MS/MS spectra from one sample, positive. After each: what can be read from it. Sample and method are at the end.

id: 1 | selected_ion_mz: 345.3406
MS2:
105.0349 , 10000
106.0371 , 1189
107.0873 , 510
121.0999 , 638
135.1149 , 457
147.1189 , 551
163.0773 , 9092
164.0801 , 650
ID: By mass alone: 107.0873 C8H11+. Tentative formulas, best first: C21H45O3+ 0.31. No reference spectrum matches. Retention 543 s.

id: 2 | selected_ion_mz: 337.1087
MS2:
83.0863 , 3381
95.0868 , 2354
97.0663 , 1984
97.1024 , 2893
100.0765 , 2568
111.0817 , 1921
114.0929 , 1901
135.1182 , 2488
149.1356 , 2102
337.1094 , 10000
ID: Best ion formula, uncertain: C18H18NaO5+. A better scan would help confirm this. Estimated probability 0.82. Retention 553 s.
Peak assignments: 83.0863 C6H11+; 95.0868 C7H11+; 97.0663 C6H9O+; 97.1024 C7H13+; 111.0817 C7H11O+; 135.1182 C10H15+

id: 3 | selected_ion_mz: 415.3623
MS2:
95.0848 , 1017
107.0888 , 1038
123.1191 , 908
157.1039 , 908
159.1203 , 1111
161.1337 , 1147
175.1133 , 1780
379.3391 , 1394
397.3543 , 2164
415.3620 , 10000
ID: Composition C28H47O2+; not identified further. A better scan would help confirm this. Retention 550 s.

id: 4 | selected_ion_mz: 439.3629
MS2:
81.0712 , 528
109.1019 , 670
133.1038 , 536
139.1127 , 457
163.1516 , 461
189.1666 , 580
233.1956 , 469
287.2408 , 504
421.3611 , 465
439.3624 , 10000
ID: Best ion formula, uncertain: C30H47O2+. Retention 547 s.

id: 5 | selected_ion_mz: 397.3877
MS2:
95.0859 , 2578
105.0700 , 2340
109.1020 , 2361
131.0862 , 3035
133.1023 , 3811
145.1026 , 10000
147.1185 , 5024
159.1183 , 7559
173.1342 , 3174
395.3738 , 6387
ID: Best ion formula, uncertain: C29H49+. A better scan would help confirm this. Estimated probability 0.80. Retention 554 s.
Peak assignments: 95.0859 C7H11+; 105.0700 C8H9+; 109.1020 C8H13+; 131.0862 C10H11+; 133.1023 C10H13+; 145.1026 C11H13+; 147.1185 C11H15+; 159.1183 C12H15+; 173.1342 C13H17+

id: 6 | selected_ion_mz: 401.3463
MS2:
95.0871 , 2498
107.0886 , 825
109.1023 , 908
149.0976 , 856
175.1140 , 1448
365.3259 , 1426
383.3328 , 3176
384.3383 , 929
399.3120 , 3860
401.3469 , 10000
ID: Likely formula C27H44O2 ([M+H]+, ion C27H45O2+). Class: Steroids and steroid derivatives. A better scan would help confirm this. Estimated probability 0.80. Retention 536 s.
Peak assignments: 95.0871 C7H11+; 109.1023 C8H13+; 149.0976 C10H13O+; 175.1140 C12H15O+; 383.3328 C27H43O+; 401.3469 C27H45O2+ precursor
Structure candidates for C27H44O2 [M+H]+, most likely first: 7-Oxocholesterol, CC(C)CCCC(C)C1CCC2C3C(=O)C=C4CC(O)CCC4(C)C3CCC12C 0.30; CC(C)CCCC(C)C1CC(O)C2C3CC=C4CC(=O)CCC4(C)C3CCC12C 0.07; CC(C)CCCC(C)C1CCC2C3C(=O)C=C4CCCC(O)C4(C)C3CCC12C 0.06; CC(C)CCCC(C)C1CCC2C3CC=C4CC(O)CC(=O)C4(C)C3CCC12C 0.04; CC(C)CCCC(C)C1CCC2C3C(C=O)=C4CC(O)CCC4(C)C3CCC12C 0.04; not listed 0.49

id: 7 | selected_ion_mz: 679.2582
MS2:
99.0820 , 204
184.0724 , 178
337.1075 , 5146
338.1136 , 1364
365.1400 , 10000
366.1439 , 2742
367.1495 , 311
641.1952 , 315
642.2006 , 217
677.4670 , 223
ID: Tentative formulas, best first: C33H43O15+ 0.23; C40H39O10+ 0.12; C31H44NaO15+ 0.10. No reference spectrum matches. Retention 546 s.

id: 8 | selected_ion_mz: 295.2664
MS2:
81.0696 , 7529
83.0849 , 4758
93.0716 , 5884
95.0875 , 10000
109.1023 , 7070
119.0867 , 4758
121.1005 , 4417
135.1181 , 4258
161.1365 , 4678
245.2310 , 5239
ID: Best ion formula, uncertain: C19H35O2+. Estimated probability 0.78. Retention 545 s.
Peak assignments: 81.0696 C6H9+; 83.0849 C6H11+; 93.0716 C7H9+; 95.0875 C7H11+; 109.1023 C8H13+; 119.0867 C9H11+; 121.1005 C9H13+; 135.1181 C10H15+

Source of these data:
Species: Homo sapiens
Instrument: maXis
Preparation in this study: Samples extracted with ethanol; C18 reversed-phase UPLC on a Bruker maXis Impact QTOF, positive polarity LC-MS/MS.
Clinical group: healthy late preterm infant
Material: feces
Method: C18 RP-UPLC maXis Impact positive mode
Tags: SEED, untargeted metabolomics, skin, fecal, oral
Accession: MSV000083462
